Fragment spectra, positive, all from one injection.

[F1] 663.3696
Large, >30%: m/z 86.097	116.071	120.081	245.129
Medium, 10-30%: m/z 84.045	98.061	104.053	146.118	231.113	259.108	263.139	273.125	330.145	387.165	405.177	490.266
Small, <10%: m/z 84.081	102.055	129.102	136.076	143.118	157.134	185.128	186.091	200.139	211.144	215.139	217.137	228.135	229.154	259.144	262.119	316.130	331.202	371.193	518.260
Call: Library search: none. No formula scored well. Fragments with one fitting formula: 157.134 C8H17N2O+, 146.118 C7H16NO2+, 143.118 C7H15N2O+, 136.076 C8H10NO+, 116.071 C5H10NO2+, 102.055 C4H8NO2+, 98.061 C5H8NO+, 86.097 C5H12N+, 84.081 C5H10N+. RT 6.4 min.

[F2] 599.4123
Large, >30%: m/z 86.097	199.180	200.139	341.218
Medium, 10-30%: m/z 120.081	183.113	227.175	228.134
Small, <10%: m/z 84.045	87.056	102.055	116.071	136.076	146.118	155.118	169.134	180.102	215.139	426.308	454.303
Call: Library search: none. Tentative formulas, best first: C29H55N6O7+ (97% of fragment height). Fragments with one fitting formula: 169.134 C9H17N2O+, 155.118 C8H15N2O+, 146.118 C7H16NO2+, 136.076 C8H10NO+, 116.071 C5H10NO2+, 102.055 C4H8NO2+, 87.056 C3H7N2O+, 86.097 C5H12N+. RT 6.5 min.

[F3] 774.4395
Large, >30%: m/z 84.045 [C4H6NO+]	86.097 [C5H12N+]	116.071 [C5H10NO2+]	120.081	173.092 [C7H13N2O3+]	201.087 [C8H13N2O4+]	201.123 [C9H17N2O3+]	314.171 [C14H24N3O5+]
Medium, 10-30%: m/z 84.081 [C5H10N+]	129.102	136.076 [C8H10NO+]	141.066 [C6H9N2O2+]	155.081 [C7H11N2O2+]	229.155 [C11H21N2O3+]	275.139 [C15H19N2O3+]	303.134 [C16H19N2O4+]	348.155	348.192 [C18H26N3O4+]	416.218 [C22H30N3O5+]	427.255	433.245 [C22H33N4O5+]	461.239	529.302	546.329	574.323 [C29H44N5O7+]
Small, <10%: m/z 102.055 [C4H8NO2+]	146.118 [C7H16NO2+]	197.128 [C10H17N2O2+]	199.180 [C11H23N2O+]	211.144 [C11H19N2O2+]	217.134 [C13H17N2O+]	233.165 [C14H21N2O+]	245.130	269.149 [C13H21N2O4+]	273.160 [C16H21N2O2+]	318.181 [C17H24N3O3+]
Call: Best ion formula, uncertain: C38H60N7O10+. Estimated probability 0.51. RT 6.5 min.

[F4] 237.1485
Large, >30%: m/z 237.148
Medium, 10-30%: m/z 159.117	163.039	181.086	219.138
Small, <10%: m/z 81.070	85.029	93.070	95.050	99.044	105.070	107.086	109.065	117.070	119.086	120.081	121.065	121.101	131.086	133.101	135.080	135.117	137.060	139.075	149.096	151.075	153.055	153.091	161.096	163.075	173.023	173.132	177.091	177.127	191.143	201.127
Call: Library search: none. No formula scored well. Neutral losses: H2O to 219.138, C4H8 to 181.086, C2H4O2 to 177.127, CH2O2 + H2O to 173.132. Fragments with one fitting formula: 173.132 C13H17+, 159.117 C12H15+, 153.055 C8H9O3+, 151.075 C9H11O2+, 149.096 C10H13O+, 135.117 C10H15+, 135.080 C9H11O+, 133.101 C10H13+, 131.086 C10H11+, 121.101 C9H13+, 121.065 C8H9O+, 119.086 C9H11+, 117.070 C9H9+, 109.065 C7H9O+, 107.086 C8H11+, 105.070 C8H9+, 99.044 C5H7O2+, 95.050 C6H7O+, 93.070 C7H9+, 85.029 C4H5O2+, 81.070 C6H9+. RT 6.6 min.

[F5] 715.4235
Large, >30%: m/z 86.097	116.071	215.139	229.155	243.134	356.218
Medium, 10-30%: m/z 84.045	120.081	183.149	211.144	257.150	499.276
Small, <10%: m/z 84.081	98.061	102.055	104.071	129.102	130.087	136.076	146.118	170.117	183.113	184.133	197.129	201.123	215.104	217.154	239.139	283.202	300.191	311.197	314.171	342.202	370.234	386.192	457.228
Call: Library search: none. No formula scored well. Fragments with one fitting formula: 170.117 C9H16NO2+, 146.118 C7H16NO2+, 136.076 C8H10NO+, 116.071 C5H10NO2+, 102.055 C4H8NO2+, 86.097 C5H12N+, 84.081 C5H10N+. RT 6.6 min.

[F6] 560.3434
Large, >30%: m/z 86.097 [C5H12N+]	120.081	217.134 [C13H17N2O+]	245.129 [C14H17N2O2+]	302.150 [C16H20N3O3+]	387.239 [C21H31N4O3+ (C8H15NO3 lost)]
Medium, 10-30%: m/z 143.118 [C7H15N2O+]	146.118 [C7H16NO2+]	243.170 [C12H23N2O3+]	415.234 [C22H31N4O4+ (C7H15NO2 lost)]	560.346 [C29H46N5O6+ precursor]
Small, <10%: m/z 84.045 [C4H6NO+]	84.081 [C5H10N+]	116.071 [C5H10NO2+]	129.102	155.081 [C7H11N2O2+]	171.113 [C8H15N2O2+]	180.102 [C10H14NO2+]	183.149 [C10H19N2O+]	205.098 [C11H13N2O2+]	259.202 [C13H27N2O3+]	300.171 [C17H22N3O2+]	318.181 [C17H24N3O3+]
Call: C29H46N5O6+; most likely C29H45N5O6 as [M+H]+. No structure assigned. Estimated probability 0.86. RT 6.6 min.

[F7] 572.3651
Large, >30%: m/z 86.097 [C5H12N+]	116.071 [C5H10NO2+]	146.118 [C7H16NO2+]	201.087 [C8H13N2O4+]	314.172 [C14H24N3O5+]
Medium, 10-30%: m/z 84.045 [C4H6NO+]	141.066 [C6H9N2O2+]	143.118 [C7H15N2O+]	157.134 [C8H17N2O+]	173.092 [C7H13N2O3+]	173.128 [C8H17N2O2+]	199.181 [C11H23N2O+]	201.123 [C9H17N2O3+]	215.139 [C10H19N2O3+]	259.202 [C13H27N2O3+]
Small, <10%: m/z 84.081 [C5H10N+]	102.055 [C4H8NO2+]	120.081	129.102	171.113 [C8H15N2O2+]	185.129 [C9H17N2O2+]	187.144 [C9H19N2O2+]	197.128 [C10H17N2O2+]	211.144 [C11H19N2O2+]	227.176 [C12H23N2O2+]	229.155 [C11H21N2O3+]	243.134 [C11H19N2O4+]	269.151 [C13H21N2O4+]	296.198 [C15H26N3O3+]	314.208 [C15H28N3O4+]	399.257	427.250
Call: C27H50N5O8+; most likely C27H49N5O8 as [M+H]+. No structure assigned. Estimated probability 0.80. RT 6.7 min.

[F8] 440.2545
Large, >30%: m/z 86.097 [C5H12N+]	120.081	180.102 [C10H14NO2+]	233.165 [C14H21N2O+]
Medium, 10-30%: m/z 261.160 [C15H21N2O2+ (C10H13NO2 lost)]	408.230
Call: [M+H]+ of C25H33N3O4; a weak lead is COC(=O)C(Cc1ccccc1)NC(=O)C(CC(C)C)NC(=O)C(N)Cc1ccccc1 or something close to it. Estimated probability 0.52. RT 6.7 min.
Structure candidates for C25H33N3O4 [M+H]+, most likely first: COC(=O)C(Cc1ccccc1)NC(=O)C(CC(C)C)NC(=O)C(N)Cc1ccccc1 (0.24) | COC(=O)C(Cc1ccccc1)NC(=O)C(Cc1ccccc1)NC(=O)C(N)CC(C)C (in silico) (0.06) | something else (0.70)

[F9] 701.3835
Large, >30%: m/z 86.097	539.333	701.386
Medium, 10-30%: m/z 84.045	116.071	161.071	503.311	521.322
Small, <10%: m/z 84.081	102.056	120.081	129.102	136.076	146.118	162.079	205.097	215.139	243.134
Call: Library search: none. No formula scored well. Neutral losses: C6H10O5 to 539.333, C6H12O6 to 521.322. Fragments with one fitting formula: 146.118 C7H16NO2+, 116.071 C5H10NO2+, 102.056 C4H8NO2+, 86.097 C5H12N+, 84.045 C4H6NO+. RT 6.7 min.

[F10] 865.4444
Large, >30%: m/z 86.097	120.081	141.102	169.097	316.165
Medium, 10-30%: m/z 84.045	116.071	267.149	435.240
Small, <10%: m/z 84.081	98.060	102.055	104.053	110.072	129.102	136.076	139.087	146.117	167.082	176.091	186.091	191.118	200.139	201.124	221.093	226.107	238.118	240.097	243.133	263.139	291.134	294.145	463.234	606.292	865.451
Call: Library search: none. No formula scored well. Fragments with one fitting formula: 169.097 C8H13N2O2+, 167.082 C8H11N2O2+, 146.117 C7H16NO2+, 141.102 C7H13N2O+, 136.076 C8H10NO+, 116.071 C5H10NO2+, 102.055 C4H8NO2+, 86.097 C5H12N+, 84.081 C5H10N+, 84.045 C4H6NO+. RT 6.7 min.

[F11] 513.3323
Large, >30%: m/z 481.306 [C29H41N2O4+ (CH4O lost)]	513.333 [C30H45N2O5+ precursor]
Medium, 10-30%: m/z 86.097 [C5H12N+]	120.081	303.207 [C18H27N2O2+]
Small, <10%: m/z 84.045 [C4H6NO+]	116.071 [C5H10NO2+]	134.097 [C9H12N+]	152.107 [C9H14NO+]	161.096 [C11H13O+]	180.102 [C10H14NO2+]	285.196 [C18H25N2O+]	315.207 [C19H27N2O2+ (C11H18O3 lost)]	356.132	463.296 [C29H39N2O3+ (CH6O2 lost)]	495.322 [C30H43N2O4+ (H2O lost)]
Call: C30H45N2O5+; most likely C30H44N2O5 as [M+H]+. No structure assigned. Estimated probability 0.84. RT 6.8 min.

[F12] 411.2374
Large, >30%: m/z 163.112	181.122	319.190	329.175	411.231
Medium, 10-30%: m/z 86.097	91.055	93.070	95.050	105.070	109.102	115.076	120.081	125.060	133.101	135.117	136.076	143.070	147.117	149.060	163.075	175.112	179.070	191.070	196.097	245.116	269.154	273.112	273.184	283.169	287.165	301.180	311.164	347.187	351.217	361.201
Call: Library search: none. No formula scored well. Neutral losses: C2H4O2 to 351.217. Fragments with one fitting formula: 163.112 C11H15O+, 147.117 C11H15+, 143.070 C7H11O3+, 136.076 C8H10NO+, 135.117 C10H15+, 133.101 C10H13+, 125.060 C7H9O2+, 115.076 C6H11O2+, 109.102 C8H13+, 105.070 C8H9+, 95.050 C6H7O+, 93.070 C7H9+, 91.055 C7H7+, 86.097 C5H12N+. RT 6.8 min.

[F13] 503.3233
Large, >30%: m/z 86.097 [C5H12N+]	120.081	146.118 [C7H16NO2+]	217.134 [C13H17N2O+]	245.129 [C14H17N2O2+]
Medium, 10-30%: m/z 183.149 [C10H19N2O+]	211.144 [C11H19N2O2+]	233.165 [C14H21N2O+]	259.202 [C13H27N2O3+]	293.186 [C16H25N2O3+]	358.213 [C20H28N3O3+ (C7H15NO2 lost)]	503.329
Small, <10%: m/z 84.045 [C4H6NO+]	84.081 [C5H10N+]	104.053	116.071 [C5H10NO2+]	169.133 [C9H17N2O+]	172.115	180.102 [C10H14NO2+]	199.180 [C11H23N2O+]	261.160 [C15H21N2O2+]
Call: Best ion formula, uncertain: C27H43N4O5+. This spectrum alone may not be enough to confirm it. Estimated probability 0.52. RT 6.8 min.

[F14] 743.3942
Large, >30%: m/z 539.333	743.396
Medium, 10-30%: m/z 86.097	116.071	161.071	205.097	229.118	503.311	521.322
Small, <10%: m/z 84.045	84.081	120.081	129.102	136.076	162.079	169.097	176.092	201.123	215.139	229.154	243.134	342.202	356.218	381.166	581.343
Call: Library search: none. No formula scored well. Fragments with one fitting formula: 169.097 C8H13N2O2+, 116.071 C5H10NO2+, 86.097 C5H12N+, 84.045 C4H6NO+. RT 6.9 min.

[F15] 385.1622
Large, >30%: m/z 302.112 [C15H19NaO5+•]	385.162 [C20H26NaO6+ precursor]
Medium, 10-30%: m/z 173.057 [C9H10NaO2+]	274.117 [C14H19NaO4+•]
Small, <10%: m/z 86.097	93.070 [C7H9+]	107.086 [C8H11+]	135.081 [C9H11O+]
Call: Best ion formula, uncertain: C20H26NaO6+. Estimated probability 0.73. RT 6.9 min.

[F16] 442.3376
Large, >30%: m/z 117.091 [C6H13O2+]	175.133 [C9H19O3+]	410.228
Medium, 10-30%: m/z 86.097	120.081	233.175 [C12H25O4+]	425.311 [C21H45O8+ (NH3 lost)]
Small, <10%: m/z 79.055 [C6H7+]	81.071 [C6H9+]	84.081	91.055 [C7H7+]	93.070 [C7H9+]	97.065 [C6H9O+]	102.055	104.107	105.070 [C8H9+]	107.086 [C8H11+]	109.065 [C7H9O+]	115.076 [C6H11O2+]	116.071	117.055 [C5H9O3+]	119.086 [C9H11+]	130.086	131.086 [C10H11+]	132.102	147.076	251.185 [C12H27O5+ (C9H21NO3 lost)]
Call: Best ion formula, uncertain: C21H48NO8+. Estimated probability 0.74. RT 7.0 min.

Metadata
Study organism: Lingulodinium
Instrument: Q Exactive
Study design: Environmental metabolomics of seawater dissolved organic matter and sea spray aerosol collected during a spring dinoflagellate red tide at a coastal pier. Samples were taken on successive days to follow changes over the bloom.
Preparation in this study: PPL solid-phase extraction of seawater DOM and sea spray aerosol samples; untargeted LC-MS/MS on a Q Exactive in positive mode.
This injection: material: seawater dissolved organic matter (PPL extracted); setting: coastal pier, red tide bloom; method: positive mode
Dataset: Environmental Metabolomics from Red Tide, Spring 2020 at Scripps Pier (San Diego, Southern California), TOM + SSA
